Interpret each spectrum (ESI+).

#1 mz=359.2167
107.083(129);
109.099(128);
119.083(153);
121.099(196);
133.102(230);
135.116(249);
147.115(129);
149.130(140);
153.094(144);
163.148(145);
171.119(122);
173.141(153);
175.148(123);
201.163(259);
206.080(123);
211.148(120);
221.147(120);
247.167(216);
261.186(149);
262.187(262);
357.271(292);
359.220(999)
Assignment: Best ion formula, uncertain: C20H32NaO4+. A better scan would help confirm this. RT 7.0 min.
Peaks:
- 359.220 = C20H32NaO4+ precursor
- 261.186 = C17H25O2+
- 201.163 = C15H21+
- 175.148 = C13H19+
- 163.148 = C12H19+
- 147.115 = C11H15+
- 135.116 = C10H15+
- 133.102 = C10H13+

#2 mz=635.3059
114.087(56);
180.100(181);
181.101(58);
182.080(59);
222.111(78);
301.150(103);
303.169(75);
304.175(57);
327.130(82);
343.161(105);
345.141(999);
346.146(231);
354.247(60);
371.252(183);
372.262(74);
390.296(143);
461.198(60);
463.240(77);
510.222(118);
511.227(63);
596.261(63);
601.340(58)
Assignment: C34H43N4O8+; most likely C34H42N4O8 as [M+H]+. No structure assigned. A better scan would help confirm this. RT 7.0 min.
Peaks:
- 511.227 = C29H35O8+
- 372.262 = C22H34N3O2+
- 304.175 = C14H26NO6+
- 303.169 = C17H23N2O3+
- 301.150 = C12H21N4O5+
- 222.111 = C12H16NO3+
- 182.080 = C9H12NO3+
- 180.100 = C10H14NO2+

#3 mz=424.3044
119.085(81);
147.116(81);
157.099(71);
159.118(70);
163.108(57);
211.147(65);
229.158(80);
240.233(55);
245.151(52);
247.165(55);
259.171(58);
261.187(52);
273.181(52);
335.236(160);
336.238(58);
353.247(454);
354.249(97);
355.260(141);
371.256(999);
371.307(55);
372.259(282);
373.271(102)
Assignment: Likely 3-Dehydrocholic acid, CC(CCC(=O)O)C1CCC2C3C(O)CC4CC(=O)CCC4(C)C3CC(O)C12C or a close isomer (C24H38O5, [M+NH4]+). Class: Steroids and steroid derivatives. RT 7.0 min.
Peaks:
- 371.256 = C24H35O3+
- 353.247 = C24H33O2+
- 335.236 = C24H31O+
- 240.233 = C15H30NO+
- 229.158 = C16H21O+
- 211.147 = C16H19+
- 147.116 = C11H15+
- 119.085 = C9H11+
Ranked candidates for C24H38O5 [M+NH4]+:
- 3-Dehydrocholic acid, CC(CCC(=O)O)C1CCC2C3C(O)CC4CC(=O)CCC4(C)C3CC(O)C12C, p=0.37
- something else, p=0.63

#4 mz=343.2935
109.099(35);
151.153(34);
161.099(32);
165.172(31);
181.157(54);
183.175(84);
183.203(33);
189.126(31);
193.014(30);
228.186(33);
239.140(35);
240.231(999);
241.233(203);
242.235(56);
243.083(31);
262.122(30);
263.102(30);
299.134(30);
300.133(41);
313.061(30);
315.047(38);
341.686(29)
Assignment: Best ion formula, uncertain: C19H39N2O3+. RT 7.0 min.
Peaks:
- 240.231 = C15H30NO+
- 183.175 = C12H23O+
- 181.157 = C12H21O+

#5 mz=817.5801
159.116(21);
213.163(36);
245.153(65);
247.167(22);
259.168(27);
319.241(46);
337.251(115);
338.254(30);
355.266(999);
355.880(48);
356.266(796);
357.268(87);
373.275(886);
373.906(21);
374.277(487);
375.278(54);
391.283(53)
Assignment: Composition C48H81O10+; not identified further. Class: Steroids and steroid derivatives. RT 7.1 min.
Peaks:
- 391.283 = C24H39O4+
- 373.275 = C24H37O3+
- 337.251 = C24H33O+
- 319.241 = C24H31+
- 245.153 = C16H21O2+

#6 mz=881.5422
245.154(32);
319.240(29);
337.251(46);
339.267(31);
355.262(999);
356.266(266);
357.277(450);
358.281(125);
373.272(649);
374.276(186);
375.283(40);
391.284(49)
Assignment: Best ion formula, uncertain: C49H78NaO12+. This ion alone may not settle the call. RT 7.2 min.

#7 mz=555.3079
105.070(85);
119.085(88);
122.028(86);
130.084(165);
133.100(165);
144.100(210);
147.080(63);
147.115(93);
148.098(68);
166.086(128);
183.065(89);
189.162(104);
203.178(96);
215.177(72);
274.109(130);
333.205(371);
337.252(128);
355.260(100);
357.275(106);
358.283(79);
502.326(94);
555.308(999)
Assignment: Low-mass fragments fit 105.070 C8H9+. No formula scored well. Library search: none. RT 7.2 min.

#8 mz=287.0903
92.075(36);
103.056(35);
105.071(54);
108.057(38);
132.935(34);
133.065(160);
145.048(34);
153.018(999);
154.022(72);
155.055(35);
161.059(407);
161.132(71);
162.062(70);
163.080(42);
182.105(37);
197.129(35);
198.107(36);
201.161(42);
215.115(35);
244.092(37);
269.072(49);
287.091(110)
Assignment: [M+H]+ of C16H14O5; best candidate, uncertain: isosakuranetin, COc1ccc(C2CC(=O)c3c(O)cc(O)cc3O2)cc1. A better scan would help confirm this. RT 7.2 min.
Peaks:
- 287.091 = C16H15O5+ precursor
- 161.059 = C10H9O2+
- 153.018 = C7H5O4+
- 133.065 = C9H9O+
- 105.071 = C8H9+
Ranked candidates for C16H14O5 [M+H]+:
- isosakuranetin, COc1ccc(C2CC(=O)c3c(O)cc(O)cc3O2)cc1, p=0.68
- something else, p=0.32

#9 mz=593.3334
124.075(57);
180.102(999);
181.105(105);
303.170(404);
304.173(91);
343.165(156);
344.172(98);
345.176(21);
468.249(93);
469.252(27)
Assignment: [M+H]+ of C33H44N4O6; best candidate, uncertain: Urobilinogen, CCC1=C(C)C(Cc2[nH]c(Cc3[nH]c(CC4NC(=O)C(C)=C4CC)c(C)c3CCC(=O)O)c(CCC(=O)O)c2C)NC1=O. RT 7.3 min.
Peaks:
- 303.170 = C17H23N2O3+
- 180.102 = C10H14NO2+
- 124.075 = C7H10NO+
Ranked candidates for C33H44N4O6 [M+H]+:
- Urobilinogen, CCC1=C(C)C(Cc2[nH]c(Cc3[nH]c(CC4NC(=O)C(C)=C4CC)c(C)c3CCC(=O)O)c(CCC(=O)O)c2C)NC1=O, p=0.65
- CCC1=C(C)C(Cc2[nH]c(Cc3[nH]c(CC4NC(=O)C(CC)=C4C)c(C)c3CCC(=O)O)c(CCC(=O)O)c2C)NC1=O, p=0.06
- something else, p=0.29

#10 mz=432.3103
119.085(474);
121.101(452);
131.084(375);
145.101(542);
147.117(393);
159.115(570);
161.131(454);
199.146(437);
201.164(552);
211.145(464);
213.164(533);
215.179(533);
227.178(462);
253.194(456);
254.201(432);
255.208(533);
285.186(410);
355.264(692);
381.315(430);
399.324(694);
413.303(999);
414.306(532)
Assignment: Best ion formula, uncertain: C26H42NO4+. RT 7.3 min.
Peaks:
- 355.264 = C24H35O2+
- 285.186 = C19H25O2+
- 255.208 = C19H27+
- 253.194 = C19H25+
- 227.178 = C17H23+
- 215.179 = C16H23+
- 213.164 = C16H21+
- 201.164 = C15H21+
- 199.146 = C15H19+
- 161.131 = C12H17+
- 159.115 = C12H15+
- 147.117 = C11H15+
- 145.101 = C11H13+
- 131.084 = C10H11+
- 121.101 = C9H13+
- 119.085 = C9H11+

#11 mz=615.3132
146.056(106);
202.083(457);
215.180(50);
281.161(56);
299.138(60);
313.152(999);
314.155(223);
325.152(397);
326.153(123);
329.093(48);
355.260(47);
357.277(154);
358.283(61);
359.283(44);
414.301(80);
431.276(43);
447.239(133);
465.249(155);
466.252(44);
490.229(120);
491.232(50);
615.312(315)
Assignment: [M+Na]+ of C33H44N4O6; best candidate, uncertain: Urobilinogen, CCC1=C(C)C(Cc2[nH]c(Cc3[nH]c(CC4NC(=O)C(C)=C4CC)c(C)c3CCC(=O)O)c(CCC(=O)O)c2C)NC1=O. RT 7.3 min.
Peaks:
- 615.312 = C33H44N4NaO6+ precursor
- 215.180 = C16H23+
Ranked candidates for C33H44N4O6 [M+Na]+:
- Urobilinogen, CCC1=C(C)C(Cc2[nH]c(Cc3[nH]c(CC4NC(=O)C(C)=C4CC)c(C)c3CCC(=O)O)c(CCC(=O)O)c2C)NC1=O, p=0.52
- CCC1=C(C)C(Cc2[nH]c(Cc3[nH]c(CC4NC(=O)C(CC)=C4C)c(C)c3CCC(=O)O)c(CCC(=O)O)c2C)NC1=O, p=0.16
- something else, p=0.32

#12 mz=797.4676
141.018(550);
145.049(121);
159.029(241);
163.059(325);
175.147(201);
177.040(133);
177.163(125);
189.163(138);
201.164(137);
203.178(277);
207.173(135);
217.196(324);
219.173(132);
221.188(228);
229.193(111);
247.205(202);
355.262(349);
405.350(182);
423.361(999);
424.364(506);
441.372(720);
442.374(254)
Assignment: [M+H]+ of C42H68O14; a weak lead is Soyasaponin III, CC1(C)CC(O)C2(C)CCC3(C)C(=CCC4C5(C)CCC(OC6OC(C(=O)O)C(O)C(O)C6OC6OC(CO)C(O)C(O)C6O)C(C)(CO)C5CCC43C)C2C1 or something close to it. Class: Prenol lipids. RT 7.4 min.
Peaks:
- 441.372 = C30H49O2+
- 423.361 = C30H47O+
- 405.350 = C30H45+
- 355.262 = C24H35O2+
- 247.205 = C17H27O+
- 229.193 = C17H25+
- 221.188 = C15H25O+
- 219.173 = C15H23O+
- 207.173 = C14H23O+
- 203.178 = C15H23+
- 201.164 = C15H21+
- 189.163 = C14H21+
- 177.163 = C13H21+
- 177.040 = C6H9O6+
- 175.147 = C13H19+
- 163.059 = C6H11O5+
- 159.029 = C6H7O5+
- 145.049 = C6H9O4+
- 141.018 = C6H5O4+
Ranked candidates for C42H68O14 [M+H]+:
- Soyasaponin III, CC1(C)CC(O)C2(C)CCC3(C)C(=CCC4C5(C)CCC(OC6OC(C(=O)O)C(O)C(O)C6OC6OC(CO)C(O)C(O)C6O)C(C)(CO)C5CCC43C)C2C1, p=0.67
- CC1(C)CC2C3=CCC4C5(C)CCC(OC6OC(C(=O)O)C(O)C(O)C6OC6OC(CO)C(O)C(O)C6O)C(C)(CO)C5CCC4(C)C3(C)CCC2(C)CC1O, p=0.07
- something else, p=0.26

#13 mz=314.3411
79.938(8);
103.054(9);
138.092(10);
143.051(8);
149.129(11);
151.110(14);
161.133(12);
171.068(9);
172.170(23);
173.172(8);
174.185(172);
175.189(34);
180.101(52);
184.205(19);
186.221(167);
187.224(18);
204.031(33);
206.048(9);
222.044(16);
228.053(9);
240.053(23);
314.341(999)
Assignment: Best ion formula, uncertain: C20H44NO+. RT 7.4 min.
Peaks:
- 314.341 = C20H44NO+ precursor
- 186.221 = C12H28N+
- 184.205 = C12H26N+
- 174.185 = C10H24NO+
- 172.170 = C10H22NO+

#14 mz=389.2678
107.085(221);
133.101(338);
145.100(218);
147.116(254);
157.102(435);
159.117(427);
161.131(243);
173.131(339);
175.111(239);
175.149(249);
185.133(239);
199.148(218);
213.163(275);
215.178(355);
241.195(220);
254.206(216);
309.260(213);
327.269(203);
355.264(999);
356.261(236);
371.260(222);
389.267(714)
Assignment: Composition C24H37O4+; not identified further. RT 7.4 min.
Peaks:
- 389.267 = C24H37O4+ precursor
- 371.260 = C24H35O3+
- 327.269 = C23H35O+
- 241.195 = C18H25+
- 215.178 = C16H23+
- 213.163 = C16H21+
- 199.148 = C15H19+
- 185.133 = C14H17+
- 175.111 = C12H15O+
- 173.131 = C13H17+
- 161.131 = C12H17+
- 159.117 = C12H15+
- 157.102 = C12H13+
- 147.116 = C11H15+
- 145.100 = C11H13+
- 133.101 = C10H13+
- 107.085 = C8H11+

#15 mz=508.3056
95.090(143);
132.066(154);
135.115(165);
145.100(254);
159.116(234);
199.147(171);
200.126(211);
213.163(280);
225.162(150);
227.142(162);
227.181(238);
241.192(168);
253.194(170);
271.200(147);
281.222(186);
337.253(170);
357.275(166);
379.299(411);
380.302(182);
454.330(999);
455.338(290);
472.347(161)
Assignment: Low-mass fragments fit 159.116 C12H15+. No formula scored well. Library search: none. RT 7.5 min.

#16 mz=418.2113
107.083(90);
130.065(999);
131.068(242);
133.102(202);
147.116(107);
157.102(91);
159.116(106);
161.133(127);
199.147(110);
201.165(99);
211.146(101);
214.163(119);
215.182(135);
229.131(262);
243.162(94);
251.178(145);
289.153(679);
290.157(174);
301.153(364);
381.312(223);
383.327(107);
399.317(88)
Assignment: C25H28N3O3+; most likely C25H27N3O3 as [M+H]+. No structure assigned. RT 7.6 min.
Peaks:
- 301.153 = C17H21N2O3+
- 289.153 = C16H21N2O3+
- 251.178 = C19H23+
- 229.131 = C14H17N2O+
- 211.146 = C16H19+
- 201.165 = C15H21+
- 199.147 = C15H19+
- 161.133 = C12H17+
- 159.116 = C12H15+
- 157.102 = C12H13+
- 147.116 = C11H15+
- 133.102 = C10H13+
- 130.065 = C9H8N+

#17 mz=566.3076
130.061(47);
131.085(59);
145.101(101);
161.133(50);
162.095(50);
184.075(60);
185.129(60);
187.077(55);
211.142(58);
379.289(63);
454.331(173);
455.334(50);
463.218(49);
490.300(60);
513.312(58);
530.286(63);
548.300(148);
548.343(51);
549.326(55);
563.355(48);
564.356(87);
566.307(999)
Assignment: Losses from the precursor: 2 H2O to 530.286. Low-mass fragments fit 145.101 C11H13+, 131.085 C10H11+. Candidate ion formulas, none certain: C28H49NNaO7S+ (score 0.21, explains 77%). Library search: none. RT 7.6 min.

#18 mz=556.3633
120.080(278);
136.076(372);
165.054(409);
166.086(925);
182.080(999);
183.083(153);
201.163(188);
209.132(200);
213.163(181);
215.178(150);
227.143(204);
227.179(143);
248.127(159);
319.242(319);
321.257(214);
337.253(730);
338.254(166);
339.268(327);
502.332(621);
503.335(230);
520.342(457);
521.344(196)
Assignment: Likely Tyr-CDCA, CC(CCC(=O)NC(Cc1ccc(O)cc1)C(=O)O)C1CCC2C3C(O)CC4CC(O)CCC4(C)C3CCC12C or a close isomer (C33H49NO6, [M+H]+). RT 7.7 min.
Peaks:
- 520.342 = C33H46NO4+
- 502.332 = C33H44NO3+
- 339.268 = C24H35O+
- 337.253 = C24H33O+
- 321.257 = C24H33+
- 319.242 = C24H31+
- 248.127 = C14H18NO3+
- 227.179 = C17H23+
- 227.143 = C16H19O+
- 215.178 = C16H23+
- 213.163 = C16H21+
- 209.132 = C16H17+
- 201.163 = C15H21+
- 182.080 = C9H12NO3+
- 166.086 = C9H12NO2+
- 165.054 = C9H9O3+
- 136.076 = C8H10NO+
- 120.080 = C8H10N+
Ranked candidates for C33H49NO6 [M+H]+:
- Tyr-DCA, CC(CCC(=O)NC(Cc1ccc(O)cc1)C(=O)O)C1CCC2C3CCC4CC(O)CCC4(C)C3CC(O)C12C, p=0.07
- Tyr-CDCA, CC(CCC(=O)NC(Cc1ccc(O)cc1)C(=O)O)C1CCC2C3C(O)CC4CC(O)CCC4(C)C3CCC12C, p=0.03
- something else, p=0.90

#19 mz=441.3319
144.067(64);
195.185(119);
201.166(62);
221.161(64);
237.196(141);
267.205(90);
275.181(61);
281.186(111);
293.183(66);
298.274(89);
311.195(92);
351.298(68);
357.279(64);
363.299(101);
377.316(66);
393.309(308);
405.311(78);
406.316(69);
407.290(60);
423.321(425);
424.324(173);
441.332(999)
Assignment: Best ion formula, uncertain: C24H45N2O5+. RT 7.7 min.
Peaks:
- 441.332 = C24H45N2O5+ precursor
- 423.321 = C24H43N2O4+
- 407.290 = C23H39N2O4+
- 405.311 = C24H41N2O3+
- 393.309 = C23H41N2O3+
- 377.316 = C23H41N2O2+
- 363.299 = C22H39N2O2+
- 351.298 = C21H39N2O2+
- 311.195 = C16H27N2O4+
- 298.274 = C18H36NO2+
- 281.186 = C15H25N2O3+
- 267.205 = C15H27N2O2+
- 237.196 = C14H25N2O+
- 195.185 = C12H23N2+

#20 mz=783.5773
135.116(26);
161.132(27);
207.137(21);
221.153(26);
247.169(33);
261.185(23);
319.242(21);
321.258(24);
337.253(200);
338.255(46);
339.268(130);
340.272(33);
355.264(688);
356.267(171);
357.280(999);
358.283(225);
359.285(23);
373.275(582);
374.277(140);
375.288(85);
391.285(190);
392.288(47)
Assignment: [M+H]+ of C48H78O8; a weak lead is CC(CCC(=O)O)C1CCC2C3C(O)CC4CC(OC(=O)CCC(C)C5CCC6C7C(O)CC8CC(O)CCC8(C)C7CC(O)C56C)CCC4(C)C3CCC12C or something close to it. RT 7.7 min.
Peaks:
- 391.285 = C24H39O4+
- 375.288 = C24H39O3+
- 373.275 = C24H37O3+
- 357.280 = C24H37O2+
- 355.264 = C24H35O2+
- 339.268 = C24H35O+
- 337.253 = C24H33O+
Ranked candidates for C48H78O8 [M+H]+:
- CC(CCC(=O)O)C1CCC2C3C(O)CC4CC(OC(=O)CCC(C)C5CCC6C7C(O)CC8CC(O)CCC8(C)C7CC(O)C56C)CCC4(C)C3CCC12C, p=0.26
- CC(CCC(=O)OC1CCC2(C)C(C1)CC(O)C1C2CC(O)C2(C)C(C(C)CCC(=O)O)CCC12)C1CCC2C3CCC4CC(O)CCC4(C)C3CC(O)C12C, p=0.10
- CC(CCC(=O)OC1CCC2(C)C(C1)CC(O)C1C2CC(O)C2(C)C(C(C)CCC(=O)O)CCC12)C1CCC2C3C(O)CC4CC(O)CCC4(C)C3CCC12C, p=0.07
- something else, p=0.57

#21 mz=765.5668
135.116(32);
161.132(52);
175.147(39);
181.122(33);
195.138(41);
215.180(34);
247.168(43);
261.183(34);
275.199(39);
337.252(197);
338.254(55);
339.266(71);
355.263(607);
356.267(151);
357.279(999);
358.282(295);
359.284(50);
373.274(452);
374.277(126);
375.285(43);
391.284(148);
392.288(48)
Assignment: Best ion formula, uncertain: C48H77O7+. RT 7.8 min.
Peaks:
- 391.284 = C24H39O4+
- 375.285 = C24H39O3+
- 373.274 = C24H37O3+
- 357.279 = C24H37O2+
- 355.263 = C24H35O2+
- 339.266 = C24H35O+
- 337.252 = C24H33O+
- 247.168 = C16H23O2+
- 195.138 = C12H19O2+
- 161.132 = C12H17+

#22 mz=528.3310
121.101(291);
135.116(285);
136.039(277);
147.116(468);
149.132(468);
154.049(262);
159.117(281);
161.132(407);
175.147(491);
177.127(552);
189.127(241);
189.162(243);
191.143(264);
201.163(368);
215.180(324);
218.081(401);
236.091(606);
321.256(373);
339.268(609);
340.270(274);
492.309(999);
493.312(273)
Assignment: Composition C31H46NO6+; not identified further. RT 7.8 min.
Peaks:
- 492.309 = C31H42NO4+
- 339.268 = C24H35O+
- 321.256 = C24H33+
- 236.091 = C12H14NO4+
- 218.081 = C12H12NO3+
- 215.180 = C16H23+
- 201.163 = C15H21+
- 191.143 = C13H19O+
- 189.162 = C14H21+
- 189.127 = C13H17O+
- 177.127 = C12H17O+
- 175.147 = C13H19+
- 161.132 = C12H17+
- 159.117 = C12H15+
- 154.049 = C7H8NO3+
- 149.132 = C11H17+
- 147.116 = C11H15+
- 136.039 = C7H6NO2+
- 135.116 = C10H15+
- 121.101 = C9H13+

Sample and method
Listed for the study as a whole: Homo sapiens, Rattus norvegicus
Mass spectrometer: maXis
Preparation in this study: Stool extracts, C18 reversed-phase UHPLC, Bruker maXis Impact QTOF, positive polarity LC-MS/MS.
Material: stool
Method: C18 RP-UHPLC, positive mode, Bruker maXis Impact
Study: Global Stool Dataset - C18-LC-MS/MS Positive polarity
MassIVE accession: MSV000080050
